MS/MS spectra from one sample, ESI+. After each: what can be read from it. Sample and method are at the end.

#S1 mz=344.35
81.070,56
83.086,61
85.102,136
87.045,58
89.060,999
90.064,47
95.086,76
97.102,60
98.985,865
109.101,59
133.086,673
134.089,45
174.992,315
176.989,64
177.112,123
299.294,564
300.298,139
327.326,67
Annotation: Low-mass fragments fit 109.101 C8H13+, 97.102 C7H13+, 95.086 C7H11+, 89.060 C4H9O2+, 87.045 C4H7O2+, 85.102 C6H13+, 83.086 C6H11+, 81.070 C6H9+. Commonly read as 89.060 (polyethylene glycol unit), though other structures fit. No confident formula. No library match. Eluted at 54.6 min.

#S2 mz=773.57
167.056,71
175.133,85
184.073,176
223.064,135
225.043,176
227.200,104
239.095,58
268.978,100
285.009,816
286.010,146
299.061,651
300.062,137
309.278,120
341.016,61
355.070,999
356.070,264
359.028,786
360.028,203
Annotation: Likely siloxane background ion. Eluted at 54.6 min.

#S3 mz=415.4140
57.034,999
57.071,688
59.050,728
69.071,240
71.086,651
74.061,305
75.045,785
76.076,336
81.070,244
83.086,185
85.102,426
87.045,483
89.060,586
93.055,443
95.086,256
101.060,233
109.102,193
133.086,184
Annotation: Low-mass fragments fit 109.102 C8H13+, 101.060 C5H9O2+, 95.086 C7H11+, 93.055 C3H9O3+, 89.060 C4H9O2+, 87.045 C4H7O2+, 85.102 C6H13+, 83.086 C6H11+, 81.070 C6H9+, 76.076 C3H10NO+, 75.045 C3H7O2+, 74.061 C3H8NO+, 71.086 C5H11+, 69.071 C5H9+, 59.050 C3H7O+, 57.071 C4H9+, 57.034 C3H5O+. Commonly read as 89.060 (polyethylene glycol unit), though other structures fit. No confident formula. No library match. Eluted at 54.7 min.

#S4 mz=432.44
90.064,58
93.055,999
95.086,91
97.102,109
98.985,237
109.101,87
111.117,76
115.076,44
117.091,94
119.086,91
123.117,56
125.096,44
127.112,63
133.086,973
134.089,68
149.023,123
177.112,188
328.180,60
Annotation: Low-mass fragments fit 127.112 C8H15O+, 123.117 C9H15+, 119.086 C9H11+, 111.117 C8H15+, 109.101 C8H13+, 97.102 C7H13+, 95.086 C7H11+, 93.055 C3H9O3+. No confident formula. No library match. Eluted at 54.7 min.

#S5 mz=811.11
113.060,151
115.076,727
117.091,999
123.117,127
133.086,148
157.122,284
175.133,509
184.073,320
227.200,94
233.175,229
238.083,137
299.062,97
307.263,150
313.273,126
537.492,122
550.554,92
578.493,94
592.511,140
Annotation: Low-mass fragments fit 123.117 C9H15+, 117.091 C6H13O2+, 115.076 C6H11O2+, 113.060 C6H9O2+. No confident formula. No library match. Eluted at 54.8 min.

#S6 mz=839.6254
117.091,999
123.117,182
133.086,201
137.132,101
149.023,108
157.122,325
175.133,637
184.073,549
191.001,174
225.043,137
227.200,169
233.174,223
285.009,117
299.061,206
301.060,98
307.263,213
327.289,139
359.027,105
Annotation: Low-mass fragments fit 123.117 C9H15+, 117.091 C6H13O2+. No confident formula. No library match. Eluted at 54.8 min.

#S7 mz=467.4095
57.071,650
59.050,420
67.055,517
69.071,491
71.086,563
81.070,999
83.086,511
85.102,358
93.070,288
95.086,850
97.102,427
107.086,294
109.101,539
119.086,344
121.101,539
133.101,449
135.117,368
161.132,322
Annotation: Low-mass fragments fit 135.117 C10H15+, 121.101 C9H13+, 119.086 C9H11+, 109.101 C8H13+, 107.086 C8H11+, 97.102 C7H13+, 95.086 C7H11+, 93.070 C7H9+, 85.102 C6H13+, 83.086 C6H11+, 81.070 C6H9+, 71.086 C5H11+, 69.071 C5H9+, 67.055 C5H7+, 59.050 C3H7O+, 57.071 C4H9+. No confident formula. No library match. Eluted at 54.9 min.

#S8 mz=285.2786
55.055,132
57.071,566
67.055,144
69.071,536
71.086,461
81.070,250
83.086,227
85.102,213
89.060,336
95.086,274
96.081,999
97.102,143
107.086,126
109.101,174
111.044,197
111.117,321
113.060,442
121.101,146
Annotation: Low-mass fragments fit 111.117 C8H15+, 97.102 C7H13+, 89.060 C4H9O2+, 85.102 C6H13+, 83.086 C6H11+, 81.070 C6H9+, 71.086 C5H11+, 69.071 C5H9+, 67.055 C5H7+, 57.071 C4H9+, 55.055 C4H7+. Commonly read as 89.060 (polyethylene glycol unit), though other structures fit. No confident formula. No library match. Eluted at 54.9 min.

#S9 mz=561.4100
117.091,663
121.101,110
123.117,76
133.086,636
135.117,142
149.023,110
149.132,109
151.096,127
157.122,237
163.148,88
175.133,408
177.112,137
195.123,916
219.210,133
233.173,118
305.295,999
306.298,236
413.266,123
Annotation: Low-mass fragments fit 163.148 C12H19+, 149.132 C11H17+, 135.117 C10H15+, 123.117 C9H15+, 121.101 C9H13+, 117.091 C6H13O2+. No confident formula. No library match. Eluted at 54.9 min.

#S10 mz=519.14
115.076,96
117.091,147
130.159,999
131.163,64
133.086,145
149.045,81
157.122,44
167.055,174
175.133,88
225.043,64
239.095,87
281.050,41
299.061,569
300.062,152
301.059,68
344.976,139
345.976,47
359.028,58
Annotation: Low-mass fragments fit 130.159 C8H20N+, 117.091 C6H13O2+, 115.076 C6H11O2+. No confident formula. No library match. Eluted at 54.9 min.

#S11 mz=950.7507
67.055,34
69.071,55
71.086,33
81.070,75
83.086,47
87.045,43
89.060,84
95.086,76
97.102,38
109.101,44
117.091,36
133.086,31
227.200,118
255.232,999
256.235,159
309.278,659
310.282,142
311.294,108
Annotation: Low-mass fragments fit 95.086 C7H11+, 89.060 C4H9O2+, 81.070 C6H9+, 69.071 C5H9+. No confident formula. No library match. Eluted at 55.0 min.

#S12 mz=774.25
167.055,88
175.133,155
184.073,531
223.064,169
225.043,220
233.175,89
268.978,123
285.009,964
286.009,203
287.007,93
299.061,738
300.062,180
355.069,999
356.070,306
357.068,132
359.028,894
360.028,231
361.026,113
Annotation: Likely siloxane background ion. Eluted at 55.0 min.

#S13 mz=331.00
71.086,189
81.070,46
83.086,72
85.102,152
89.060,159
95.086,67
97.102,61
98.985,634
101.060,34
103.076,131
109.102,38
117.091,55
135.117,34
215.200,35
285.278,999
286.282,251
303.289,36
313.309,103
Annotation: Low-mass fragments fit 117.091 C6H13O2+, 103.076 C5H11O2+, 97.102 C7H13+, 95.086 C7H11+, 89.060 C4H9O2+, 85.102 C6H13+, 83.086 C6H11+, 71.086 C5H11+. Commonly read as 89.060 (polyethylene glycol unit), though other structures fit. No confident formula. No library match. Eluted at 55.0 min.

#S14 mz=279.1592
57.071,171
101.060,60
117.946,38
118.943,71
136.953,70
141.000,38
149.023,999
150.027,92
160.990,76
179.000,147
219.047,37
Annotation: Low-mass fragments fit 101.060 C5H9O2+, 57.071 C4H9+. No confident formula. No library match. Eluted at 55.0 min.

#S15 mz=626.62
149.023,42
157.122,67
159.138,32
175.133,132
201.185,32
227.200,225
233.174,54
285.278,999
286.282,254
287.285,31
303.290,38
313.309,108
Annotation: No confident formula. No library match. Eluted at 55.0 min.

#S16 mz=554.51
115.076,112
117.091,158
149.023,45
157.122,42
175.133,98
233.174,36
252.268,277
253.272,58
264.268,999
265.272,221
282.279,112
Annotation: Low-mass fragments fit 117.091 C6H13O2+, 115.076 C6H11O2+. No confident formula. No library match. Eluted at 55.0 min.

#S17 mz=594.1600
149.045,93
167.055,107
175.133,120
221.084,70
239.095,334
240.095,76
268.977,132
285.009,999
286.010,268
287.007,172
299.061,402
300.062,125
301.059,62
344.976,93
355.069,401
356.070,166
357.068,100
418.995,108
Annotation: Likely siloxane background ion. Eluted at 55.0 min.

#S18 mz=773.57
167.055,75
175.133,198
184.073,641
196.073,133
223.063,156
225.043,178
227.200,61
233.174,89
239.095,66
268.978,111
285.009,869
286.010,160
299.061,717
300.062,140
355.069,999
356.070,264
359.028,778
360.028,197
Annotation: Likely siloxane background ion. Eluted at 55.0 min.

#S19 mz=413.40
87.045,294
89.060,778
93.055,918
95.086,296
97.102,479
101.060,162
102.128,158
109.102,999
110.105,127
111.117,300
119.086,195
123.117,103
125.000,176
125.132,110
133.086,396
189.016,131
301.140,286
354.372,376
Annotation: Low-mass fragments fit 125.132 C9H17+, 123.117 C9H15+, 119.086 C9H11+, 111.117 C8H15+, 109.102 C8H13+, 102.128 C6H16N+, 101.060 C5H9O2+, 97.102 C7H13+, 95.086 C7H11+, 93.055 C3H9O3+, 89.060 C4H9O2+, 87.045 C4H7O2+. Commonly read as 89.060 (polyethylene glycol unit), though other structures fit. No confident formula. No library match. Eluted at 55.0 min.

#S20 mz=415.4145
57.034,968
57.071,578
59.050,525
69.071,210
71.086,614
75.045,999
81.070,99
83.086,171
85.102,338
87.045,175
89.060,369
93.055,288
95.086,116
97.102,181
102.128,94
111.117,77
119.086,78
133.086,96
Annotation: Low-mass fragments fit 119.086 C9H11+, 111.117 C8H15+, 102.128 C6H16N+, 97.102 C7H13+, 95.086 C7H11+, 93.055 C3H9O3+, 89.060 C4H9O2+, 87.045 C4H7O2+, 85.102 C6H13+, 83.086 C6H11+, 81.070 C6H9+, 75.045 C3H7O2+, 71.086 C5H11+, 69.071 C5H9+, 59.050 C3H7O+, 57.071 C4H9+, 57.034 C3H5O+. Commonly read as 89.060 (polyethylene glycol unit), though other structures fit. No confident formula. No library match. Eluted at 55.1 min.

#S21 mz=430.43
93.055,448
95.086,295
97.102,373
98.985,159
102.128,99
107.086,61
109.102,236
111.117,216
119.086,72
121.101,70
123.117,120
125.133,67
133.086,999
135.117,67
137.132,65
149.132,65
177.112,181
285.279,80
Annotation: Low-mass fragments fit 137.132 C10H17+, 135.117 C10H15+, 125.133 C9H17+, 123.117 C9H15+, 121.101 C9H13+, 119.086 C9H11+, 111.117 C8H15+, 109.102 C8H13+, 107.086 C8H11+, 102.128 C6H16N+, 97.102 C7H13+, 95.086 C7H11+, 93.055 C3H9O3+. No confident formula. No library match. Eluted at 55.1 min.

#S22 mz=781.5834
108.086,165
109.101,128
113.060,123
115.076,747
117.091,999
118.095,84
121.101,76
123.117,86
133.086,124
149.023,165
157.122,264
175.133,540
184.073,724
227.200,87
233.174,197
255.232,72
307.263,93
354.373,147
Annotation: Low-mass fragments fit 123.117 C9H15+, 121.101 C9H13+, 115.076 C6H11O2+, 113.060 C6H9O2+, 109.101 C8H13+. No confident formula. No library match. Eluted at 55.1 min.

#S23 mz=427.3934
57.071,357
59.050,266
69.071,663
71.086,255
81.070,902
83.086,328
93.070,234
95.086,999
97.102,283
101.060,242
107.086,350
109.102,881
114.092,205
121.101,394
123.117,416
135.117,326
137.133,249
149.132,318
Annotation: Low-mass fragments fit 149.132 C11H17+, 137.133 C10H17+, 135.117 C10H15+, 123.117 C9H15+, 121.101 C9H13+, 114.092 C6H12NO+, 109.102 C8H13+, 107.086 C8H11+, 101.060 C5H9O2+, 97.102 C7H13+, 95.086 C7H11+, 93.070 C7H9+, 83.086 C6H11+, 81.070 C6H9+, 71.086 C5H11+, 69.071 C5H9+, 59.050 C3H7O+, 57.071 C4H9+. No confident formula. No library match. Eluted at 55.1 min.

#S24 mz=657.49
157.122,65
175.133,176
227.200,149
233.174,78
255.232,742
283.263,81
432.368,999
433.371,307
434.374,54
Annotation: No confident formula. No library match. Eluted at 55.2 min.

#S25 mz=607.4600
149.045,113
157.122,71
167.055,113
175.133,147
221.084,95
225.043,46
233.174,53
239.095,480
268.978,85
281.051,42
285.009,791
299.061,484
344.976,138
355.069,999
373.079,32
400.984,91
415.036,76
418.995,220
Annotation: Likely siloxane background ion. Eluted at 55.2 min.

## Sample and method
Sample origin: Theonella swinhoei
MS platform: Q Exactive
Preparation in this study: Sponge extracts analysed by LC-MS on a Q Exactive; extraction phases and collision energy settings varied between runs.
Project: Theonella swinhoei (white chemotype)
